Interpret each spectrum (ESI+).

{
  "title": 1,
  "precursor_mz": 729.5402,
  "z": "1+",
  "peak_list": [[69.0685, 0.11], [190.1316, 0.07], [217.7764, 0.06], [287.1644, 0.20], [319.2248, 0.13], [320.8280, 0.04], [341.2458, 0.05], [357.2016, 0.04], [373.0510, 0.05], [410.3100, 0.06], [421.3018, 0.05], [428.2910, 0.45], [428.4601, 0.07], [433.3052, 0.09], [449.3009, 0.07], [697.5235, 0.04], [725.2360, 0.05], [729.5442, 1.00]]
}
Formula candidates: C43H73N2O7+ 0.14. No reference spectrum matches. Observed at 1071 s.

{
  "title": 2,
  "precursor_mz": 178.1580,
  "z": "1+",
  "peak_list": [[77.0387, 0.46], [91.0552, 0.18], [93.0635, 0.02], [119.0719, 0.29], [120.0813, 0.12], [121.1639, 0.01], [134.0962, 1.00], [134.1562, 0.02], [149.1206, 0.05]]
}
C12H20N+; most likely C12H19N as [M+H]+. No structure assigned. Observed at 1083 s.
Peak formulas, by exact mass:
  77.0387 = C6H5+ (loss of C6H15N)
  120.0813 = C8H10N+ (loss of C4H10)
  134.0962 = C9H12N+ (loss of C3H8)

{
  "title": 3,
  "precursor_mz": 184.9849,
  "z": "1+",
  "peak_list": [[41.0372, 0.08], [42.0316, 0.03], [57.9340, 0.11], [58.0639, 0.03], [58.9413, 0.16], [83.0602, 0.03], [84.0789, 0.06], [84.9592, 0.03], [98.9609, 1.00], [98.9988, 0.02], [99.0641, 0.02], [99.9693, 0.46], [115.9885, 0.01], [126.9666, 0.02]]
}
Reads as inorganic or metal-containing ion. Observed at 1131 s.

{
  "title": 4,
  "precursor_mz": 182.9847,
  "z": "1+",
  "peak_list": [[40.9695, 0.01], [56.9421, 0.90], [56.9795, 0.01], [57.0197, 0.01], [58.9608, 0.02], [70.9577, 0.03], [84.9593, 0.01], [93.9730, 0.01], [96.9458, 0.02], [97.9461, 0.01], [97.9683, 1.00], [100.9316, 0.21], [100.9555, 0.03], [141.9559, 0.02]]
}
Reads as iron adduct ion (FeC5H7N2O2+). Observed at 1146 s.

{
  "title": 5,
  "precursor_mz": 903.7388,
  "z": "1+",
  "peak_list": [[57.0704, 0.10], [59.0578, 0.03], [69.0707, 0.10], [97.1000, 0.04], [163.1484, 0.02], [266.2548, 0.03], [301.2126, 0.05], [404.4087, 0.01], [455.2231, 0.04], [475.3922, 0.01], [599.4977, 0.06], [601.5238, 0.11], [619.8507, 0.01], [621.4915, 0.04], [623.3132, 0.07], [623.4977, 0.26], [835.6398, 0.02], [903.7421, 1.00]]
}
Tentative composition C57H100NaO6+. Observed at 1076 s.
Peak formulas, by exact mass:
  57.0704 = C4H9+
  97.1000 = C7H13+
  163.1484 = C12H19+
  301.2126 = C18H30NaO2+
  599.4977 = C37H68NaO4+
  623.4977 = C39H68NaO4+
  903.7421 = C57H100NaO6+ (precursor)

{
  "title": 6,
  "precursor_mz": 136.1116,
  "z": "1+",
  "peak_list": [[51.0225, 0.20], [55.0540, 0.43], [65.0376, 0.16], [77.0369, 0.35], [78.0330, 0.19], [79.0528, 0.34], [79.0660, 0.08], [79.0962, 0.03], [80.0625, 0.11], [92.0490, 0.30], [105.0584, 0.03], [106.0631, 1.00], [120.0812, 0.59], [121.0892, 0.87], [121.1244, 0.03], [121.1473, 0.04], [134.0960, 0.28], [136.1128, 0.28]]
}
The ion is C9H14N+. Observed at 1087 s.
Peak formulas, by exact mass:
  51.0225 = C4H3+ (loss of C5H11N)
  55.0540 = C4H7+ (loss of C5H7N)
  65.0376 = C5H5+ (loss of C4H9N)
  78.0330 = C5H4N+ (loss of C4H10)
  92.0490 = C6H6N+ (loss of C3H8)
  120.0812 = C8H10N+ (loss of CH4)
  121.0892 = C8H11N+•
  136.1128 = C9H14N+ (precursor)

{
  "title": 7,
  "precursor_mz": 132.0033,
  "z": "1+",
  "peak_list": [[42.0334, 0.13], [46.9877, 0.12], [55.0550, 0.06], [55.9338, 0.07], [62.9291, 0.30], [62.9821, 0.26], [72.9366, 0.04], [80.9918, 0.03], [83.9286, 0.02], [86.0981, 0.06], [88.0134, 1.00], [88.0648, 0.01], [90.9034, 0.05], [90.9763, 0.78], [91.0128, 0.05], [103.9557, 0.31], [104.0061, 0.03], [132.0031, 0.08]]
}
Reads as inorganic or metal-containing ion. A better scan would help confirm this. Observed at 1141 s.

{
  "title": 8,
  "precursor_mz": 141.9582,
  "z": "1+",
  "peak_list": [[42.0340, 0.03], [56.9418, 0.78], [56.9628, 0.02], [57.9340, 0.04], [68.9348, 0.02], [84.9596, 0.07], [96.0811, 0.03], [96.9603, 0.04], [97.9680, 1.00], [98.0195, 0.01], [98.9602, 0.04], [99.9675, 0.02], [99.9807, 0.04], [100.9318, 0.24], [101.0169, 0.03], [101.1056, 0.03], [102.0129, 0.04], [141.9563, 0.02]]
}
Reads as inorganic or metal-containing ion. Observed at 1147 s.

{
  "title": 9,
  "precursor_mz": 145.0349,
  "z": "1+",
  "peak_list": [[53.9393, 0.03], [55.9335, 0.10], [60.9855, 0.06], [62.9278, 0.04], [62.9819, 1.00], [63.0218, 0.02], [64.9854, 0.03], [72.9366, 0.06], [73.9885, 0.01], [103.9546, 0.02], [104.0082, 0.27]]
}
Reads as inorganic or metal-containing ion. A better scan would help confirm this. Observed at 1185 s.

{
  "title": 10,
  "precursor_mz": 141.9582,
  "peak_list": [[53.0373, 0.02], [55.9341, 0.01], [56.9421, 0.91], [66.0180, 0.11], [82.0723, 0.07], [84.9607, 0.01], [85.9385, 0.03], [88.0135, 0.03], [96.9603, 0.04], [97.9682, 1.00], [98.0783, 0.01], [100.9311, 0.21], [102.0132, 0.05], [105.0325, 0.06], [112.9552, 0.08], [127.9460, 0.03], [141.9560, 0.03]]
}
Reads as inorganic or metal-containing ion. Observed at 1196 s.

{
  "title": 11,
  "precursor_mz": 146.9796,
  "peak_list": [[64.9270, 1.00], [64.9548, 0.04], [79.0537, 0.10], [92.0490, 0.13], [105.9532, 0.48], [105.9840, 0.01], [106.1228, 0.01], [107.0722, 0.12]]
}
Reads as inorganic or metal-containing ion. A better scan would help confirm this. Observed at 1098 s.

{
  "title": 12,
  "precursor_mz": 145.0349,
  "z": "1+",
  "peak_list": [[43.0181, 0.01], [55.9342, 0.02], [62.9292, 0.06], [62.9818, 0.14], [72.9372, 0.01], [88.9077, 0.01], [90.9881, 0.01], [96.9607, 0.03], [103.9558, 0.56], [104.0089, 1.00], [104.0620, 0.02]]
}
Reads as inorganic or metal-containing ion. A better scan would help confirm this. Observed at 1142 s.

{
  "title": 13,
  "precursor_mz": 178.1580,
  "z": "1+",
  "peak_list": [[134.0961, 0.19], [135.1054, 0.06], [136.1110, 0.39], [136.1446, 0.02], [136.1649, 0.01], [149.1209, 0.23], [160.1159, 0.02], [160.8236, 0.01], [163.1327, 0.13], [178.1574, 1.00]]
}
C12H20N+; most likely C12H19N as [M+H]+. No structure assigned. Observed at 1118 s.
Peak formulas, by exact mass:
  134.0961 = C9H12N+ (loss of C3H8)
  136.1110 = C9H14N+ (loss of C3H6)
  178.1574 = C12H20N+ (precursor)
Structure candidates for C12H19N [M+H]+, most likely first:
  N,4-dipropylaniline, CCCNc1ccc(CCC)cc1: 0.17
  other: 0.83

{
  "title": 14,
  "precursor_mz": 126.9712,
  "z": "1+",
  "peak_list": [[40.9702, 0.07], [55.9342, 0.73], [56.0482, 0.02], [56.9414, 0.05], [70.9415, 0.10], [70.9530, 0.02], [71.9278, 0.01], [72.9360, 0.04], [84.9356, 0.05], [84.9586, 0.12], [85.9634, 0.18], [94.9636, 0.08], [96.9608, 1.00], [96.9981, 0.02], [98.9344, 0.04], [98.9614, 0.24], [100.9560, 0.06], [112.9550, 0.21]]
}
Reads as inorganic or metal-containing ion. Observed at 1168 s.

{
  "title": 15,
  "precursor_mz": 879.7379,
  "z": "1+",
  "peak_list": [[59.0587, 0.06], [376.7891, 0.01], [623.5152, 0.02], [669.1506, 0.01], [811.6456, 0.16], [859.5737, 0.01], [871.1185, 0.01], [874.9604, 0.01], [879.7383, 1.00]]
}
Tentative composition C57H99O6+. A better scan would help confirm this. Observed at 1093 s.

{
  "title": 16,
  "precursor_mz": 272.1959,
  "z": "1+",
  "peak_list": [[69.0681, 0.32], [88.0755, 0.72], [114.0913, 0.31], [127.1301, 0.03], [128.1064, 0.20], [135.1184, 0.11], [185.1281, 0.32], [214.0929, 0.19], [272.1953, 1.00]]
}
Small ions: 114.0913 C6H12NO+, 88.0755 C4H10NO+. No formula scored well. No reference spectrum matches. Observed at 1098 s.

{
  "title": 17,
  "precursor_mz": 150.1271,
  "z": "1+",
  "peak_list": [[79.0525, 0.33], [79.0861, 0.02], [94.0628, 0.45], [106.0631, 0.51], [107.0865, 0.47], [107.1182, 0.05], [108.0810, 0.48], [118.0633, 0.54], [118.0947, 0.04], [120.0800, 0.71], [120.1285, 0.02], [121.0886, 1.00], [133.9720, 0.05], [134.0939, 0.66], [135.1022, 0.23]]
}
The ion is C10H16N+. Observed at 1089 s.

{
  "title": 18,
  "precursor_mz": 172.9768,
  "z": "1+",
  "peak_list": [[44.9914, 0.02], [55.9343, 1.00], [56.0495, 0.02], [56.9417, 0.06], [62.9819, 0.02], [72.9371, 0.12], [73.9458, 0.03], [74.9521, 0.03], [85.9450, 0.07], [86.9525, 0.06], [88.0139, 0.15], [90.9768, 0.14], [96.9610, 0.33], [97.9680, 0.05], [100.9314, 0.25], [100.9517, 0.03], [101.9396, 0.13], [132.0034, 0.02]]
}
Reads as inorganic or metal-containing ion. Observed at 1198 s.

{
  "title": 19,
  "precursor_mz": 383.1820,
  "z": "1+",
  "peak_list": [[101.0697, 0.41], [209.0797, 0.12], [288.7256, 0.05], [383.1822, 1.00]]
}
Tentative composition C21H28NaO5+. A better scan would help confirm this. Observed at 1065 s.

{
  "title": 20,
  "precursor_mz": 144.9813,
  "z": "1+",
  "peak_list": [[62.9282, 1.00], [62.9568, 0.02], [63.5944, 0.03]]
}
Tentative composition C2H7ClO3P+. A better scan would help confirm this. Some main peaks are unassigned, so the spectrum may be mixed. Observed at 1064 s.

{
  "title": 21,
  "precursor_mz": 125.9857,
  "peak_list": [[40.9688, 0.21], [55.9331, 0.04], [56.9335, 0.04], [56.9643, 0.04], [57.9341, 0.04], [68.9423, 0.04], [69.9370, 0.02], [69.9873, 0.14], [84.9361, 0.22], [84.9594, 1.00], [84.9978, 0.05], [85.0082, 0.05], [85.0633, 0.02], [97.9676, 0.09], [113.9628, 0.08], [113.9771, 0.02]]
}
Reads as inorganic or metal-containing ion. Observed at 1140 s.

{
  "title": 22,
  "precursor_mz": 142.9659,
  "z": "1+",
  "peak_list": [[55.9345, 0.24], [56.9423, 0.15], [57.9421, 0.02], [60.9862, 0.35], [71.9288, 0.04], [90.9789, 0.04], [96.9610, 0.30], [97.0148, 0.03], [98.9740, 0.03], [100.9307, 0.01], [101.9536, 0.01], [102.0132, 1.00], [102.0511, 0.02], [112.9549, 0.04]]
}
Tentative composition C3H5Cl2O2+. Some main peaks are unassigned, so the spectrum may be mixed. Observed at 1158 s.

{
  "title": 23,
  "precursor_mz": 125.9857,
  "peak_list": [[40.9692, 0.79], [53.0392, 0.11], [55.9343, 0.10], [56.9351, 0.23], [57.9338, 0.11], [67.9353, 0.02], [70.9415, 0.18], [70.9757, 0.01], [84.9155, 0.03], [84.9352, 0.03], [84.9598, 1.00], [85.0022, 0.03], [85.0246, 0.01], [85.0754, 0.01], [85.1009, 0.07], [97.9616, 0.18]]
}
Reads as inorganic or metal-containing ion. Observed at 1180 s.

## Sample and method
Sample origin: Aspergillus section Flavi
Acquired on: Agilent Quadrupole Time-of-Flight LC/MS
Material: agar culture plugs
Time: 7 days
Medium: Czapek yeast agar (CYA)
Extract: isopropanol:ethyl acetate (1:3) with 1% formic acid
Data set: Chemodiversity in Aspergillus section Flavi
